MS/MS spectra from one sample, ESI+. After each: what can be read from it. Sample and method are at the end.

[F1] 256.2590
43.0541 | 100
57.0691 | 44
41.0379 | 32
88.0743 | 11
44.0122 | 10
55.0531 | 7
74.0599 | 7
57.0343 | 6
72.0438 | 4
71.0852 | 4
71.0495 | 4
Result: Fragments with one fitting formula: 55.0531 C4H7+, 43.0541 C3H7+, 41.0379 C3H5+. No formula scored well. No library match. tR 8.3 min.

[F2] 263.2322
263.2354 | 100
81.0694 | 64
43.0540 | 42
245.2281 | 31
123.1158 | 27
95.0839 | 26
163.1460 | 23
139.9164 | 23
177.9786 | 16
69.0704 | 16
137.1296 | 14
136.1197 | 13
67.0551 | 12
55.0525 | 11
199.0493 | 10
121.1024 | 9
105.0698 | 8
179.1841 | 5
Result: Fragments with one fitting formula: 43.0540 C3H7+. No formula scored well. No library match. tR 8.3 min.

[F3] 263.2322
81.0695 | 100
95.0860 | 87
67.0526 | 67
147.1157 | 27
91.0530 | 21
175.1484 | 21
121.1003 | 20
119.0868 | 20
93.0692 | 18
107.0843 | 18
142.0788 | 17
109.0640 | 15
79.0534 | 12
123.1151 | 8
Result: No formula scored well. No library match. tR 8.3 min.

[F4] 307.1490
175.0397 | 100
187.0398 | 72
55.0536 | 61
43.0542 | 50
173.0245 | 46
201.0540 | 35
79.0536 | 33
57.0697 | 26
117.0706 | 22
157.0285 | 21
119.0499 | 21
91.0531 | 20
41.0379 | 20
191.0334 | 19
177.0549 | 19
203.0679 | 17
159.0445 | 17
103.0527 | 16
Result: Fragments with one fitting formula: 117.0706 C9H9+, 79.0536 C6H7+, 57.0697 C4H9+, 55.0536 C4H7+, 43.0542 C3H7+, 41.0379 C3H5+. No formula scored well. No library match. tR 8.3 min.

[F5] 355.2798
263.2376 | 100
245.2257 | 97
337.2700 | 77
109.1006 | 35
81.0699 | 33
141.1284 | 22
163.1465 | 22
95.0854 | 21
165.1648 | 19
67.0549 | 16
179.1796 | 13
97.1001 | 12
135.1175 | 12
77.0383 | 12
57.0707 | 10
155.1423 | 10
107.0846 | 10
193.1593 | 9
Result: Mass differences fit H2O to 337.2700. Fragments with one fitting formula: 135.1175 C10H15+, 109.1006 C8H13+, 97.1001 C7H13+, 95.0854 C7H11+, 81.0699 C6H9+, 77.0383 C6H5+, 67.0549 C5H7+, 57.0707 C4H9+. Formula candidates: C19H40NaO4+ (90% of fragment height). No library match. tR 8.3 min.

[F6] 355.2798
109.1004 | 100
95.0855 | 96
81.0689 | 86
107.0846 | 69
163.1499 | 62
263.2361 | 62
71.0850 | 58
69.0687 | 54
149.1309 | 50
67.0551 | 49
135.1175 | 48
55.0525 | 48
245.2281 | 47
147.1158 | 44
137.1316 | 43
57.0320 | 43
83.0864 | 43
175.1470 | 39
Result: Fragments with one fitting formula: 137.1316 C10H17+, 135.1175 C10H15+, 109.1004 C8H13+, 95.0855 C7H11+, 83.0864 C6H11+, 71.0850 C5H11+, 69.0687 C5H9+, 67.0551 C5H7+. No formula scored well. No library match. tR 8.3 min.

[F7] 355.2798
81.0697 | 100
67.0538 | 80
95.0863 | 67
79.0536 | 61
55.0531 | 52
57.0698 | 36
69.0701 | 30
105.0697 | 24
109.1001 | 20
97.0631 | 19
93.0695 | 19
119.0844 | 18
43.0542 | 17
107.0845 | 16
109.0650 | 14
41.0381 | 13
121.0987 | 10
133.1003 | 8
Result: Fragments with one fitting formula: 133.1003 C10H13+, 109.0650 C7H9O+, 105.0697 C8H9+, 95.0863 C7H11+, 93.0695 C7H9+, 81.0697 C6H9+, 79.0536 C6H7+, 69.0701 C5H9+, 67.0538 C5H7+, 57.0698 C4H9+, 55.0531 C4H7+, 43.0542 C3H7+, 41.0381 C3H5+. No formula scored well. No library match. tR 8.3 min.

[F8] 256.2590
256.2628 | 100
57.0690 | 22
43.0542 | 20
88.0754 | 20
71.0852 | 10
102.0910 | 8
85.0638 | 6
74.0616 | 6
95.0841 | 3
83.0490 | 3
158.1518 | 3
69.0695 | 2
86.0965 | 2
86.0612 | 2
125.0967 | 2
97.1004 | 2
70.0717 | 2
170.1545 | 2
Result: Fragments with one fitting formula: 43.0542 C3H7+. No formula scored well. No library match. tR 8.4 min.

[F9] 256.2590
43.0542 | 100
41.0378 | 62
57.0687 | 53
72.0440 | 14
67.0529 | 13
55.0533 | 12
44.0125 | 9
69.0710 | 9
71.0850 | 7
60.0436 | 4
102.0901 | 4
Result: Fragments with one fitting formula: 55.0533 C4H7+, 43.0542 C3H7+, 41.0378 C3H5+. No formula scored well. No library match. tR 8.4 min.

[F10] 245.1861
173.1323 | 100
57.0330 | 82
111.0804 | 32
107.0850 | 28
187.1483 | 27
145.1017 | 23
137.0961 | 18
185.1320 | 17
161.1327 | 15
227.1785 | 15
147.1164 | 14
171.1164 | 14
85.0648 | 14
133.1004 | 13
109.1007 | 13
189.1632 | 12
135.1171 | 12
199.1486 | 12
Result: Fragments with one fitting formula: 135.1171 C10H15+, 109.1007 C8H13+, 107.0850 C8H11+, 57.0330 C3H5O+. No formula scored well. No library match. tR 8.4 min.

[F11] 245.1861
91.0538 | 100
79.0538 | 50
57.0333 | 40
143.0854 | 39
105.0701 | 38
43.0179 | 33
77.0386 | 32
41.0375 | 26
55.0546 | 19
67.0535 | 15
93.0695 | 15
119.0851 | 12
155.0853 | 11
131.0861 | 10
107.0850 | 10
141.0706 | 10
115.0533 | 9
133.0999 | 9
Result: Fragments with one fitting formula: 107.0850 C8H11+, 93.0695 C7H9+, 79.0538 C6H7+, 67.0535 C5H7+, 57.0333 C3H5O+, 55.0546 C4H7+, 43.0179 C2H3O+, 41.0375 C3H5+. Formula candidates: C12H25N2O3+ (83% of fragment height). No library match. tR 8.4 min.

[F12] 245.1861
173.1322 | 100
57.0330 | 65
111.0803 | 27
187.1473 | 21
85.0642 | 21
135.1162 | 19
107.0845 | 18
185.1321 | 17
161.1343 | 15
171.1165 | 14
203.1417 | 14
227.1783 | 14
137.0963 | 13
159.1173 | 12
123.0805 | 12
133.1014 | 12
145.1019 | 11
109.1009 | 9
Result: Fragments with one fitting formula: 137.0963 C9H13O+, 135.1162 C10H15+, 109.1009 C8H13+, 57.0330 C3H5O+. No formula scored well. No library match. tR 8.4 min.

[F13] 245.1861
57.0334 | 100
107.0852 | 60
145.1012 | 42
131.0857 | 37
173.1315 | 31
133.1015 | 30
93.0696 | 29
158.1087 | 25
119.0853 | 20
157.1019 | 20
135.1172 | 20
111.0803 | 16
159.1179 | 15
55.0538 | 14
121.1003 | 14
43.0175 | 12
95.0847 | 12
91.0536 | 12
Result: Fragments with one fitting formula: 135.1172 C10H15+, 121.1003 C9H13+, 107.0852 C8H11+, 95.0847 C7H11+, 93.0696 C7H9+, 57.0334 C3H5O+, 55.0538 C4H7+, 43.0175 C2H3O+. Formula candidates: C12H25N2O3+ (86% of fragment height). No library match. tR 8.4 min.

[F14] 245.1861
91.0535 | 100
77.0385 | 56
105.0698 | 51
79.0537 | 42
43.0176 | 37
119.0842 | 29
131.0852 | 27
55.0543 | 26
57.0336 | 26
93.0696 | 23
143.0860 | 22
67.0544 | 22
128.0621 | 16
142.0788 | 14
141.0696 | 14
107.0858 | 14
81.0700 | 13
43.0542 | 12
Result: Fragments with one fitting formula: 107.0858 C8H11+, 93.0696 C7H9+, 81.0700 C6H9+, 79.0537 C6H7+, 67.0544 C5H7+, 57.0336 C3H5O+, 55.0543 C4H7+, 43.0542 C3H7+, 43.0176 C2H3O+. Formula candidates: C12H25N2O3+ (88% of fragment height). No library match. tR 8.4 min.

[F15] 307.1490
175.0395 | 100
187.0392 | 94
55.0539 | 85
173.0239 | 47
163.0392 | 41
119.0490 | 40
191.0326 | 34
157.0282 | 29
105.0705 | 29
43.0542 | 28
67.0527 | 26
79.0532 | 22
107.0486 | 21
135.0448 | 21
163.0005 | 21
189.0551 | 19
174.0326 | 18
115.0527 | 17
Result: Fragments with one fitting formula: 105.0705 C8H9+, 55.0539 C4H7+, 43.0542 C3H7+. No formula scored well. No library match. tR 8.4 min.

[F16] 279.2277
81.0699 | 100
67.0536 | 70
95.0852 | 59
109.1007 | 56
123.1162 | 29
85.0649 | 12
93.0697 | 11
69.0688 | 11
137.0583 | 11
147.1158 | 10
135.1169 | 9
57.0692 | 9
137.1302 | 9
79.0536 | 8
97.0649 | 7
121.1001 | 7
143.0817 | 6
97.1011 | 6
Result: Fragments with one fitting formula: 97.1011 C7H13+, 79.0536 C6H7+, 69.0688 C5H9+, 67.0536 C5H7+, 57.0692 C4H9+. Formula candidates: C13H31N2O4+ (89% of fragment height). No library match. tR 8.4 min.

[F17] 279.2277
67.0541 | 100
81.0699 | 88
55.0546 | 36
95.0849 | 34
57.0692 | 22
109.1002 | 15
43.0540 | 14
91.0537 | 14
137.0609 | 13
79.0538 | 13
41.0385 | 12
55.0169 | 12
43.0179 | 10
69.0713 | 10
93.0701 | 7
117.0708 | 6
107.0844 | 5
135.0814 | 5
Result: Fragments with one fitting formula: 79.0538 C6H7+, 67.0541 C5H7+, 57.0692 C4H9+, 55.0546 C4H7+, 55.0169 C3H3O+, 43.0540 C3H7+, 43.0179 C2H3O+, 41.0385 C3H5+. Formula candidates: C13H31N2O4+ (84% of fragment height). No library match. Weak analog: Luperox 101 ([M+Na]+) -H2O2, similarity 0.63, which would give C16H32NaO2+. tR 8.4 min.

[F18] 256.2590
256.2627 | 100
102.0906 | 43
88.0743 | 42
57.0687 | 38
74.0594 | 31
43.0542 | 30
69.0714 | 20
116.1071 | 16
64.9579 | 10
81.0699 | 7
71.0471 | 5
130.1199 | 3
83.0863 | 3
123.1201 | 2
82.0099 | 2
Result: Fragments with one fitting formula: 43.0542 C3H7+. No formula scored well. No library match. tR 8.4 min.

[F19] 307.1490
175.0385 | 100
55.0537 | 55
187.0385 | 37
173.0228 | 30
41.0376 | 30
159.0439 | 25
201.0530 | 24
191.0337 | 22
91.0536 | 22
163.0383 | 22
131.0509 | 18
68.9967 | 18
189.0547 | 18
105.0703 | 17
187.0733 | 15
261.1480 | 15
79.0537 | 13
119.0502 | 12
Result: Tentative composition C15H24NaO5+. This spectrum alone may not be enough to confirm it. tR 8.4 min.

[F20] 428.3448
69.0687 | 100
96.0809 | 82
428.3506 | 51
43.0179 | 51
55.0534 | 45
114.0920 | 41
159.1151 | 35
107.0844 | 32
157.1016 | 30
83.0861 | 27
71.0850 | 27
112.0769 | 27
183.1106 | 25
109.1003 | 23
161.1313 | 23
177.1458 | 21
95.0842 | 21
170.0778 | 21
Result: Fragments with one fitting formula: 157.1016 C12H13+, 114.0920 C6H12NO+, 96.0809 C6H10N+, 83.0861 C6H11+, 71.0850 C5H11+, 69.0687 C5H9+, 55.0534 C4H7+, 43.0179 C2H3O+. No formula scored well. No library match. tR 8.4 min.

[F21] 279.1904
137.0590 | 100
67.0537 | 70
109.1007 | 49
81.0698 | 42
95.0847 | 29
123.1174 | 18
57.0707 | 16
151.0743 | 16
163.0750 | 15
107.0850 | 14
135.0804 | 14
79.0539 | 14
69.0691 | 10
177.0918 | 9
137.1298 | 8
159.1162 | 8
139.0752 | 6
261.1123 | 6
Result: Fragments with one fitting formula: 123.1174 C9H15+, 109.1007 C8H13+, 107.0850 C8H11+, 95.0847 C7H11+, 81.0698 C6H9+, 79.0539 C6H7+, 69.0691 C5H9+, 67.0537 C5H7+, 57.0707 C4H9+. Formula candidates: C12H27N2O5+ (80% of fragment height). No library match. tR 8.4 min.

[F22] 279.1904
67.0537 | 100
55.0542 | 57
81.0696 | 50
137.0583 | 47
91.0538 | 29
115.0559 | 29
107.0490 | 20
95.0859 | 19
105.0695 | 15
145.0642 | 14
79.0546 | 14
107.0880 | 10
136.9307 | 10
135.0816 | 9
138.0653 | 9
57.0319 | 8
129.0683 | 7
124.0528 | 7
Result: Fragments with one fitting formula: 138.0653 C6H8N3O+, 105.0695 C8H9+, 95.0859 C7H11+, 91.0538 C7H7+, 81.0696 C6H9+, 79.0546 C6H7+, 67.0537 C5H7+, 55.0542 C4H7+. Possible markers: 91.0538 (benzyl or tropylium). No formula scored well. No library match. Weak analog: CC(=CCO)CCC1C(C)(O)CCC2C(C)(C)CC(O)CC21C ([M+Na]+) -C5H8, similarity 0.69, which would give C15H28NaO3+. tR 8.4 min.

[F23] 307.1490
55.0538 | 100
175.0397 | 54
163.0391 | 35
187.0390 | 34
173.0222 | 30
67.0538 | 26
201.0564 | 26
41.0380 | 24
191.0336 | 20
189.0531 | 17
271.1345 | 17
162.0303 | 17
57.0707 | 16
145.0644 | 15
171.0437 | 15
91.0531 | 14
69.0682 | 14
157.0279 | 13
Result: Fragments with one fitting formula: 67.0538 C5H7+, 57.0707 C4H9+, 55.0538 C4H7+, 41.0380 C3H5+. No formula scored well. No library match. tR 8.4 min.

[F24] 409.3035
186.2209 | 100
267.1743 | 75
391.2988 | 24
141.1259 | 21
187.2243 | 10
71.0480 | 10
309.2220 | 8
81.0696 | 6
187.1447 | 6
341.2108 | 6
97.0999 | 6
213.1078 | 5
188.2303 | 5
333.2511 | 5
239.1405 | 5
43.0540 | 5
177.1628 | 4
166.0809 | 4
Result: Fragments with one fitting formula: 97.0999 C7H13+, 81.0696 C6H9+. No formula scored well. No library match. tR 8.4 min.

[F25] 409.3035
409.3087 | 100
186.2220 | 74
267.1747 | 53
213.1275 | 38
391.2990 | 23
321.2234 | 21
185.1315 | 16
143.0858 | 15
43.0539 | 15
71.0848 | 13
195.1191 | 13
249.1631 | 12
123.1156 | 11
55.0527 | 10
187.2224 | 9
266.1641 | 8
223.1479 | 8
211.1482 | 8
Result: Fragments with one fitting formula: 143.0858 C11H11+, 71.0848 C5H11+, 43.0539 C3H7+. Formula candidates: C23H41N2O4+ (56% of fragment height). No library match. tR 8.4 min.

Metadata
Organism: Penicillium atrosanguineum
Instrument: 6545 Q-TOF LC/MS
Preparation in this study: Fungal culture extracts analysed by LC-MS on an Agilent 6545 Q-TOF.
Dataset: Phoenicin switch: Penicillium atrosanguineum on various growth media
